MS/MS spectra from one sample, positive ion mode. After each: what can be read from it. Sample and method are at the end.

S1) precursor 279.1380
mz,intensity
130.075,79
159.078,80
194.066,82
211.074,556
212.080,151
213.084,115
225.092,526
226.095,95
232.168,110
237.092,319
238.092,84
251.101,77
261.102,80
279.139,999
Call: The ion is C19H19O2+. A better scan would help confirm this. Eluted at 196 s.

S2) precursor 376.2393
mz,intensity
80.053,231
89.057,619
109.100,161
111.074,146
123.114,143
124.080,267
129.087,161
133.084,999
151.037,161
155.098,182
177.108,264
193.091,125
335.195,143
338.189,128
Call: By mass alone: 109.100 C8H13+. Formula: undetermined. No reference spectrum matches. Eluted at 196 s.

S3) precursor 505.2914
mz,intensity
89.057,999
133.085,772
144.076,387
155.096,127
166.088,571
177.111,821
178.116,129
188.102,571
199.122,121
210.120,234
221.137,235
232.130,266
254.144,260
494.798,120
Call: By mass alone: 144.076 C5H10N3O2+. Formula: undetermined. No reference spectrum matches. Eluted at 197 s.

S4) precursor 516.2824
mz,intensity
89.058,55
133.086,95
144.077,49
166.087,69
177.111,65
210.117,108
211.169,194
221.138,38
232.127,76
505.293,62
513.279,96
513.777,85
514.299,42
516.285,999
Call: Best ion formula, uncertain: C22H46NO10S+. A better scan would help confirm this. Eluted at 197 s.

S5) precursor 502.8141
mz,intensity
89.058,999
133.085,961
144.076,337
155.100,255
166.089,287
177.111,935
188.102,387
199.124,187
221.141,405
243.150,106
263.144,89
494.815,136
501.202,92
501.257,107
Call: By mass alone: 144.076 C5H10N3O2+. Formula: undetermined. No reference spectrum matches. Eluted at 197 s.

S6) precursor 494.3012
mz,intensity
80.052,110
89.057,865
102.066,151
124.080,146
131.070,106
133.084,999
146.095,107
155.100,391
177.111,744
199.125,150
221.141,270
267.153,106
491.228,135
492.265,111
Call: By mass alone: 131.070 C6H11O3+, 102.066 C3H8N3O+. Formula: undetermined. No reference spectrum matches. Eluted at 198 s.

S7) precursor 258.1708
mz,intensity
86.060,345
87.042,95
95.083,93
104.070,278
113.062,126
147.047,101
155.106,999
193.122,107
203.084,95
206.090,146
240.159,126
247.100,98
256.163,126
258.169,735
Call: Likely formula C13H23NO4 ([M+H]+, ion C13H24NO4+). A better scan would help confirm this. Eluted at 199 s.
Fragment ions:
86.060 = C4H8NO+
104.070 = C4H10NO2+
155.106 = C9H15O2+
193.122 = C12H17O2+
240.159 = C13H22NO3+
258.169 = C13H24NO4+ precursor

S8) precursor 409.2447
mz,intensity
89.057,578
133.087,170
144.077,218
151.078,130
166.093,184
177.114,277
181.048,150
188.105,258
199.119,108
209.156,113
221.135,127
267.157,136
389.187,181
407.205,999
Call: Best ion formula, uncertain: C19H37O9+. A better scan would help confirm this. Much of the strong signal is not assigned to this ion. Eluted at 199 s.

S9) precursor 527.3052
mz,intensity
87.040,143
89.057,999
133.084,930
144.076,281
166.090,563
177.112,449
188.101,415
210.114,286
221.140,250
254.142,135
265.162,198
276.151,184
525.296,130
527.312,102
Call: Best ion formula, uncertain: C24H47O12+. A better scan would help confirm this. Much of the strong signal is not assigned to this ion. Eluted at 200 s.

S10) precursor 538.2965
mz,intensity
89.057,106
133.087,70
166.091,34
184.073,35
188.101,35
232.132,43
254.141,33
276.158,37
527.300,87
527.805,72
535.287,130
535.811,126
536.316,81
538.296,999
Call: Best ion formula, uncertain: C26H45NNaO9+. Another ion of the same compound would help confirm this. Eluted at 200 s.

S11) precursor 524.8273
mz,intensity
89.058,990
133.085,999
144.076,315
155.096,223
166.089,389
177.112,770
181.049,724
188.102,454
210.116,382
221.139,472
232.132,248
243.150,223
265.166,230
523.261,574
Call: By mass alone: 144.076 C5H10N3O2+. Formula: undetermined. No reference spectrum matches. Eluted at 200 s.

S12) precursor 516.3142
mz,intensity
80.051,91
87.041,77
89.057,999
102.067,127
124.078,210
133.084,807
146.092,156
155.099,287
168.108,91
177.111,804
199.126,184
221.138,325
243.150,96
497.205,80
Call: Best ion formula, uncertain: C26H46NO9+. A better scan would help confirm this. Much of the strong signal is not assigned to this ion. Eluted at 200 s.

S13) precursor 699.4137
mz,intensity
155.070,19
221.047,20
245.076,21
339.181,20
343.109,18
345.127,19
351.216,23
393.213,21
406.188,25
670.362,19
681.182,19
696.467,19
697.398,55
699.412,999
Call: By mass alone: 155.070 C8H11O3+. Formula: undetermined. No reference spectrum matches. Eluted at 200 s.

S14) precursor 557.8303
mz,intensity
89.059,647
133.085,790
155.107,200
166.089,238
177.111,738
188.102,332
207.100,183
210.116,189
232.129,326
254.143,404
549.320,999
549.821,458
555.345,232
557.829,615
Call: By mass alone: 155.107 C9H15O2+, 133.085 C6H13O3+, 89.059 C4H9O2+. Possible markers: 133.085 (polyethylene glycol unit), 89.059 (polyethylene glycol unit). Formula: undetermined. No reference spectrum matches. Eluted at 202 s.

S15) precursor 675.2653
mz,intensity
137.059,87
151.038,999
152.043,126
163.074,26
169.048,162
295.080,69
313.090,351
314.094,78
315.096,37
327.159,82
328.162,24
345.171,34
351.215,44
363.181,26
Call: Best ion formula, uncertain: C34H43O14+. A better scan would help confirm this. Eluted at 202 s.
Fragment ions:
137.059 = C8H9O2+
151.038 = C8H7O3+
295.080 = C14H15O7+
313.090 = C14H17O8+
327.159 = C20H23O4+
351.215 = C20H31O5+
Possible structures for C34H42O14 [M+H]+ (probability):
COc1cc(CC(CO)C(CO)Cc2ccc(OC3OC(COC(=O)c4ccc(O)c(OC)c4)C(O)C(O)C3O)c(OC)c2)ccc1O: 0.15
something else: 0.85

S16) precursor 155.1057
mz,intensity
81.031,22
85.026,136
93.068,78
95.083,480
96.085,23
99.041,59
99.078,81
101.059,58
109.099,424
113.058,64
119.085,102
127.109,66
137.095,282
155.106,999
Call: Neutral losses: H2O to 137.095, 2 H2O to 119.085, CH2O2 to 109.099, C2H4O2 to 95.083. Formula: undetermined. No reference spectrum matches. Eluted at 203 s.

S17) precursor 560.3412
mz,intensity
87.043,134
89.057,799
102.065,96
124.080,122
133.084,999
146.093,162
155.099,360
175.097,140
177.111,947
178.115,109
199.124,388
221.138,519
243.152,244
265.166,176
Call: Best ion formula, uncertain: C28H50NO10+. A better scan would help confirm this. Much of the strong signal is not assigned to this ion. Eluted at 204 s.

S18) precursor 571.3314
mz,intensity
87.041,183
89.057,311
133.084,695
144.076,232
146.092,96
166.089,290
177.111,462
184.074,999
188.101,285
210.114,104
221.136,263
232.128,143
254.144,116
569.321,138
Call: By mass alone: 146.092 C5H12N3O2+, 144.076 C5H10N3O2+. Formula: undetermined. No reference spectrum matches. Eluted at 204 s.

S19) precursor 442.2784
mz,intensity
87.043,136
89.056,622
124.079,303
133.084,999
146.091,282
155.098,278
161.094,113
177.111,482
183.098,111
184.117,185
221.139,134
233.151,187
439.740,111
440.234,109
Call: Best ion formula, uncertain: C23H40NO7+. A better scan would help confirm this. Much of the strong signal is not assigned to this ion. Eluted at 205 s.

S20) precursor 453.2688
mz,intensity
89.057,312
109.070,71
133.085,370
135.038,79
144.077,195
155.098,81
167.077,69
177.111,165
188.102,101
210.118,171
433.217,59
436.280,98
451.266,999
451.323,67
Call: Best ion formula, uncertain: C21H41O10+. A better scan would help confirm this. Eluted at 205 s.

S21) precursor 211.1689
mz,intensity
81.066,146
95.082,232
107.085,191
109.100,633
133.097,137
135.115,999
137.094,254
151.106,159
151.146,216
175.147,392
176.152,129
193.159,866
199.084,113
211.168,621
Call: The ion is C13H23O2+. A better scan would help confirm this. Eluted at 206 s.

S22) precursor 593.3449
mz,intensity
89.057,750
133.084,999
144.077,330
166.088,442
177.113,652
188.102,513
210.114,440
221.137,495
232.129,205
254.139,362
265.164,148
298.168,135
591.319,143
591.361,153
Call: Formula: undetermined. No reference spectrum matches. Eluted at 206 s.

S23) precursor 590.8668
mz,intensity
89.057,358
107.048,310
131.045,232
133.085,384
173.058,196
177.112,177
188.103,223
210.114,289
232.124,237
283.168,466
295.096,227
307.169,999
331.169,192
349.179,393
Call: By mass alone: 133.085 C6H13O3+. Possible markers: 133.085 (polyethylene glycol unit). Formula: undetermined. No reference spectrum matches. Eluted at 207 s.

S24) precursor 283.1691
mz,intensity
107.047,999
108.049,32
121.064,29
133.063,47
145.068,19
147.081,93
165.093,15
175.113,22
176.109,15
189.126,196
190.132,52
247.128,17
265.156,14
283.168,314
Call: The ion is C19H23O2+. A better scan would help confirm this. Much of the strong signal is not assigned to this ion. Eluted at 207 s.

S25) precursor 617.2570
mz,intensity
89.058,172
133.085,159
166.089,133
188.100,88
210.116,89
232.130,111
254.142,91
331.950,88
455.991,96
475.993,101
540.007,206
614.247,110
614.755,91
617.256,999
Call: Best ion formula, uncertain: C30H42NaO12+. A better scan would help confirm this. Eluted at 208 s.

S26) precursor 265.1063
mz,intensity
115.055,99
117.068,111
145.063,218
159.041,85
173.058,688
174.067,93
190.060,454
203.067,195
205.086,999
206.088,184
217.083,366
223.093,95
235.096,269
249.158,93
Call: The ion is C14H17O5+. A better scan would help confirm this. Eluted at 208 s.
Fragment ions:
115.055 = C9H7+
173.058 = C11H9O2+
205.086 = C12H13O3+
235.096 = C13H15O4+

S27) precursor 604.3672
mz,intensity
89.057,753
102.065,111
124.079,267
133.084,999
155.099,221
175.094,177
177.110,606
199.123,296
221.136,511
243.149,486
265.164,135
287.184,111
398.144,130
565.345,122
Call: Best ion formula, uncertain: C30H54NO11+. A better scan would help confirm this. Much of the strong signal is not assigned to this ion. Eluted at 208 s.

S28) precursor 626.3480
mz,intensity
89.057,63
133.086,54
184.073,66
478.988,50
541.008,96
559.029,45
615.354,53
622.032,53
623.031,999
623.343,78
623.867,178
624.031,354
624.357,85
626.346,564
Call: Best ion formula, uncertain: C30H53NNaO11+. Another ion of the same compound would help confirm this. Much of the strong signal is not assigned to this ion. Eluted at 209 s.

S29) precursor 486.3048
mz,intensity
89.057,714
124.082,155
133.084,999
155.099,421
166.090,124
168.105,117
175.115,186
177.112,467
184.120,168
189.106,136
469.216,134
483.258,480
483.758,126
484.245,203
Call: Best ion formula, uncertain: C25H44NO8+. A better scan would help confirm this. Much of the strong signal is not assigned to this ion. Eluted at 209 s.
